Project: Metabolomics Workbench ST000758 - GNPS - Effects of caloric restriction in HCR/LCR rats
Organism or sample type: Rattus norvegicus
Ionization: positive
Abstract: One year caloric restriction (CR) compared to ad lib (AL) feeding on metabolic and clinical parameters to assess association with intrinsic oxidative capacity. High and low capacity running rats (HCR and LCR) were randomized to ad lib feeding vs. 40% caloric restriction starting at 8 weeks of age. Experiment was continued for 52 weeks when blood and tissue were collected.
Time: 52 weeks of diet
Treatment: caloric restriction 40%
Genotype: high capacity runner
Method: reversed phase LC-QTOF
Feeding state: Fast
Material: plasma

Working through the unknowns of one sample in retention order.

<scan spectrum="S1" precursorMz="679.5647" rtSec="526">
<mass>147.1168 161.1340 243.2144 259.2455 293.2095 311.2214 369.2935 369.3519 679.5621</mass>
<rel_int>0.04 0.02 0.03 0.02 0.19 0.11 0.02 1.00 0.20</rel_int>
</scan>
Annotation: Tentative composition C45H75O4+. Likely class: Steroids and steroid derivatives. This scan alone may not settle the call.
Annotated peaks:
  311.2214 C18H31O4+
  369.3519 C27H45+
  679.5621 C45H75O4+ precursor

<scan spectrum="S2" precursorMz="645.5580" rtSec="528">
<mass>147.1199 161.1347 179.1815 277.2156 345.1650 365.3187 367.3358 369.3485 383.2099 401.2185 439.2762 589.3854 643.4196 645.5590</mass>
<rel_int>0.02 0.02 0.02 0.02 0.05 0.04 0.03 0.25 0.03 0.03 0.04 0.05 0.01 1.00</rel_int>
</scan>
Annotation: Tentative composition C45H73O2+. This scan alone may not settle the call.

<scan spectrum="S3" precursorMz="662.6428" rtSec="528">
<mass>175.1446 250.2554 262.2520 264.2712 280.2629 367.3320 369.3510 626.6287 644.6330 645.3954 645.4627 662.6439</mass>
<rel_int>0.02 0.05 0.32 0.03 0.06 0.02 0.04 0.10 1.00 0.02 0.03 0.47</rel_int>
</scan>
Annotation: Tentatively the lipid Cer 43:2;O2 (C43H83NO3, [M+H]+). This scan alone may not settle the call.
Annotated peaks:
  262.2520 C18H32N+
  280.2629 C18H34NO+
  644.6330 C43H82NO2+ (loss of H2O)
  662.6439 C43H84NO3+ precursor

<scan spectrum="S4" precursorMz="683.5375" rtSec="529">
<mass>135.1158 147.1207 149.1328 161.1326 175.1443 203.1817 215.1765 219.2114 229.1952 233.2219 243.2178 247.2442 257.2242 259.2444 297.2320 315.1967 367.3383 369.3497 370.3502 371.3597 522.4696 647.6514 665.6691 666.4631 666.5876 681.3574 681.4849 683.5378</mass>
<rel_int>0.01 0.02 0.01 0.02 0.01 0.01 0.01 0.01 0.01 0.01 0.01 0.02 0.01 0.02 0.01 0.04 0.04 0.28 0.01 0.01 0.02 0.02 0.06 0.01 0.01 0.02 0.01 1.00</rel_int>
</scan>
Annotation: Tentative composition C47H71O3+. Another ion of the same compound would help confirm this.

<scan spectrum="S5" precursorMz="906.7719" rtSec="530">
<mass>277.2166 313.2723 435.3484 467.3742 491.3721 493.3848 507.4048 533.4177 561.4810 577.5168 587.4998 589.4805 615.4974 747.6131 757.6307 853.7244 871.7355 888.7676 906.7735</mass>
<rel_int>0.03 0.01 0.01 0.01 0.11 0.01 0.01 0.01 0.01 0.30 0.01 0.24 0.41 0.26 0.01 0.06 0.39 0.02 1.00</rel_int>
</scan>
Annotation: The ion is C55H104NO8+. Likely class: Glycerolipids.
Annotated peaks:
  277.2166 C18H29O2+
  491.3721 C30H51O5+
  577.5168 C37H69O4+
  589.4805 C37H65O5+
  747.6131 C46H83O7+ (loss of C9H21NO)
  853.7244 C55H97O6+ (loss of 2 H2O + NH3)
  871.7355 C55H99O7+ (loss of H2O + NH3)
  888.7676 C55H102NO7+ (loss of H2O)
  906.7735 C55H104NO8+ precursor

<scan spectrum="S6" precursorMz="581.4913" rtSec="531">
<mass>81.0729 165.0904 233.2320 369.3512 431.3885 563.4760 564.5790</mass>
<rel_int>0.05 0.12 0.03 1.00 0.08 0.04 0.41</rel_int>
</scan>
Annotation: Tentative composition C37H66NaO3+. Another ion of the same compound would help confirm this.
Annotated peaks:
  165.0904 C10H13O2+

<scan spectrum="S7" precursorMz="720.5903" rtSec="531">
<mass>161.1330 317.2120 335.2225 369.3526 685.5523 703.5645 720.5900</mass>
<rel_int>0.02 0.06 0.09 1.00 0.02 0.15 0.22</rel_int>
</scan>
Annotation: [M+NH4]+ of C47H74O4; best candidate, uncertain: CCCCCC(O)C=CC1C(=O)C=CC1CC=CCCCC(=O)OC1CCC2(C)C(=CCC3C2CCC2(C)C(C(C)CCCC(C)C)CCC32)C1. Likely class: Steroids and steroid derivatives.
Structure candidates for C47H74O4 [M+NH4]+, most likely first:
  CCCCCC(O)C=CC1C(=O)C=CC1CC=CCCCC(=O)OC1CCC2(C)C(=CCC3C2CCC2(C)C(C(C)CCCC(C)C)CCC32)C1: 0.62
  none of these: 0.38
Annotated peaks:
  317.2120 C20H29O3+
  335.2225 C20H31O4+
  369.3526 C27H45+
  703.5645 C47H75O4+ (loss of NH3)
  720.5900 C47H78NO4+ precursor

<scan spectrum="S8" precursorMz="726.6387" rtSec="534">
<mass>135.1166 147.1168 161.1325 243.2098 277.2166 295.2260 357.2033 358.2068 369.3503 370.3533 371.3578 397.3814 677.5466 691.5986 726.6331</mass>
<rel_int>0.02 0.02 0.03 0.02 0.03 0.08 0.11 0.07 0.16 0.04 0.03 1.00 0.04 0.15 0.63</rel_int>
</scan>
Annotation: Tentative composition C47H84NO4+.
Structure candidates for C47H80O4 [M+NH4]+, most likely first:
  CCCCCC=CC=CC(CCCCCCCC(=O)OC1CCC2(C)C(=CCC3C2CCC2(C)C(C(C)CCC(CC)C(C)C)CCC32)C1)OO (in silico): 0.11
  none of these: 0.89
Annotated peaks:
  295.2260 C18H31O3+
  369.3503 C27H45+
  397.3814 C29H49+
  726.6331 C47H84NO4+ precursor

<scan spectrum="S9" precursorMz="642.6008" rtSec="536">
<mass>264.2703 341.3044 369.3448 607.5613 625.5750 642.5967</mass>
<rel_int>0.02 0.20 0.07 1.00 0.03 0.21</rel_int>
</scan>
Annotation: The ion is C39H80NO5+. This scan alone may not settle the call.

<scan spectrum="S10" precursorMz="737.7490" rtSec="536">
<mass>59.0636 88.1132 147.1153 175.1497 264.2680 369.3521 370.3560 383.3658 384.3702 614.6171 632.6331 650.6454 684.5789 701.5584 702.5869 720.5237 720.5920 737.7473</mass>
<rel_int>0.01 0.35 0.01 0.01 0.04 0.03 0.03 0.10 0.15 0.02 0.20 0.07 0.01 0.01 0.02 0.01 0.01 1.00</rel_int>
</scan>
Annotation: By mass alone: 88.1132 C5H14N+. Tentative formulas, best first: C47H97N2O3+, score 0.50.

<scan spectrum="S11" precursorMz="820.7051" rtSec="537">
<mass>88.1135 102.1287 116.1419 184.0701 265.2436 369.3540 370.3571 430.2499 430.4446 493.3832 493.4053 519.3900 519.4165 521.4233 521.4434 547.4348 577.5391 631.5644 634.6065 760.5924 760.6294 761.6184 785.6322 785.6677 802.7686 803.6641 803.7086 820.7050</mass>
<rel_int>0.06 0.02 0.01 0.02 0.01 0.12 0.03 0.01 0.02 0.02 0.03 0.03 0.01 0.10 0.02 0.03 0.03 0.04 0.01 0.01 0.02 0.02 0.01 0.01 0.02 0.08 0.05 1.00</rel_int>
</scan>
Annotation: Tentative composition C50H94NO7+. This scan alone may not settle the call.

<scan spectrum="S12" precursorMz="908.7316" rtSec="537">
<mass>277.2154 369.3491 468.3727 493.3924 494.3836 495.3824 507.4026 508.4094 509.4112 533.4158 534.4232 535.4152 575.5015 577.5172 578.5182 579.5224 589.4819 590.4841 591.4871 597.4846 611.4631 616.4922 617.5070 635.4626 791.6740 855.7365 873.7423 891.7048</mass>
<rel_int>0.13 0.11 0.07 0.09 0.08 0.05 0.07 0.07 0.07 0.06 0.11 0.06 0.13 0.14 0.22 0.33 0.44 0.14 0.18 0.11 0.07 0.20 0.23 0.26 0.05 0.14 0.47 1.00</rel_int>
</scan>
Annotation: Tentative composition C57H98NO7+. This scan alone may not settle the call.
Annotated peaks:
  277.2154 C18H29O2+
  494.3836 C29H52NO5+
  495.3824 C33H51O3+
  507.4026 C31H55O5+
  535.4152 C36H55O3+
  575.5015 C37H67O4+
  577.5172 C37H69O4+
  578.5182 C36H68NO4+
  589.4819 C37H65O5+
  591.4871 C36H65NO5+•
  616.4922 C38H66NO5+
  855.7365 C54H97NO6+•
  891.7048 C57H95O7+ (loss of NH3)

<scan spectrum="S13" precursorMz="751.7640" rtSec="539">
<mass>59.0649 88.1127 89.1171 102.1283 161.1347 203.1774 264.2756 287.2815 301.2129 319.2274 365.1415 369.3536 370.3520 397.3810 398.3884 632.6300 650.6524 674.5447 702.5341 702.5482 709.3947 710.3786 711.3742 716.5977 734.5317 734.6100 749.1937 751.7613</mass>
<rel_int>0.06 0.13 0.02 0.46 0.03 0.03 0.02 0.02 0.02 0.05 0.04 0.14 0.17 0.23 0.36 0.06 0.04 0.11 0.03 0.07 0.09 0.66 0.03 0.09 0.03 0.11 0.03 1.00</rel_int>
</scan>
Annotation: By mass alone: 102.1283 C6H16N+, 88.1127 C5H14N+.

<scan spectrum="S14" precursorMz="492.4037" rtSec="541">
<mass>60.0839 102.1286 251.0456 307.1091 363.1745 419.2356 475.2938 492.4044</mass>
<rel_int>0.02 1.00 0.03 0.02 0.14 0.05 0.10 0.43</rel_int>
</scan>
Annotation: Tentative composition C30H54NO4+. This scan alone may not settle the call.
Annotated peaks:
  102.1286 C6H16N+
  492.4044 C30H54NO4+ precursor

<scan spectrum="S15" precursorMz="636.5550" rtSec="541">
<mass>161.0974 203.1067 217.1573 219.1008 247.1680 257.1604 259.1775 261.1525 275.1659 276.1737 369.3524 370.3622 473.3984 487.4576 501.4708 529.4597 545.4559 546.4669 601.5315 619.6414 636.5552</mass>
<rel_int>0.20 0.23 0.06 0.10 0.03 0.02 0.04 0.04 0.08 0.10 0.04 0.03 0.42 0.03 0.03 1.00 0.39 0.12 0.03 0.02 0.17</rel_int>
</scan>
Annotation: Tentative composition C39H74NO5+. Much of the strong signal is not assigned to this ion.

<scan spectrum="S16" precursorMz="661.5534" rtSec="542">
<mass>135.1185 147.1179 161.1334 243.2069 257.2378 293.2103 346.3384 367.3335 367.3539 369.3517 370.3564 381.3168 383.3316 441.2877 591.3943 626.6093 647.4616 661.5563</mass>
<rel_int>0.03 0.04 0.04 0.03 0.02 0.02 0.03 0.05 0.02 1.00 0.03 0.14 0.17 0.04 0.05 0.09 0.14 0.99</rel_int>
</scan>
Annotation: Tentatively the lipid CE 18:4;O (C45H72O3, [M+H]+). This scan alone may not settle the call.
Annotated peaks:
  147.1179 C11H15+
  161.1334 C12H17+
  369.3517 C27H45+
  381.3168 C27H41O+
  383.3316 C27H43O+
  661.5563 C45H73O3+ precursor

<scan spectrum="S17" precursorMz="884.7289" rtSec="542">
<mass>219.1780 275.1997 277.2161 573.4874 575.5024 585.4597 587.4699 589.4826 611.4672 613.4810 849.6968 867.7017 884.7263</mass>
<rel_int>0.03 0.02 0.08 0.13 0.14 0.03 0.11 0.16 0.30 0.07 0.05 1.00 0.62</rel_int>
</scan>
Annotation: Mass differences fit NH3 to 867.7017. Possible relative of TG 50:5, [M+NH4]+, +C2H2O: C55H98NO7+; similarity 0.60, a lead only.

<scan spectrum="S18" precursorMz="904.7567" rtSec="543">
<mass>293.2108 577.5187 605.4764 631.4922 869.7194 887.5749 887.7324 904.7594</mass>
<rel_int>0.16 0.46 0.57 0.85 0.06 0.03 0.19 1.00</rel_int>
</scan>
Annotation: Tentative composition C55H102NO8+.
Annotated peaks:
  293.2108 C18H29O3+
  577.5187 C37H69O4+
  605.4764 C37H65O6+
  631.4922 C39H67O6+
  869.7194 C55H97O7+ (loss of H2O + NH3)
  887.7324 C55H99O8+ (loss of NH3)
  904.7594 C55H102NO8+ precursor

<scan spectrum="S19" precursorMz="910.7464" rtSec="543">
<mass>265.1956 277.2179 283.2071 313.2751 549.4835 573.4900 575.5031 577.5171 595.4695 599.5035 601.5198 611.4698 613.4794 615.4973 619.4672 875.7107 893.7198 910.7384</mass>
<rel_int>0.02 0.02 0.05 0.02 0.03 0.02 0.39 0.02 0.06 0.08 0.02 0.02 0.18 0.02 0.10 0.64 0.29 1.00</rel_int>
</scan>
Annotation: Mass differences fit NH3 to 893.7198, H2O + NH3 to 875.7107.
